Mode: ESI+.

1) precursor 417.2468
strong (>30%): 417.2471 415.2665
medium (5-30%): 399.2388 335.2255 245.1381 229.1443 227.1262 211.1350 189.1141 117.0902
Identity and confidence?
Tentative composition C21H37O8+. Another ion of the same compound would help confirm this. Confidence 0.54. Retention time: 289 s.
Annotated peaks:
- 417.2471 = C21H37O8+ precursor
- 399.2388 = C21H35O7+ loss of H2O
- 245.1381 = C12H21O5+ loss of C9H16O3
- 229.1443 = C12H21O4+ loss of C9H16O4
- 227.1262 = C12H19O4+ loss of C9H18O4
- 117.0902 = C6H13O2+

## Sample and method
MS platform: maXis
Run type: blank
Project: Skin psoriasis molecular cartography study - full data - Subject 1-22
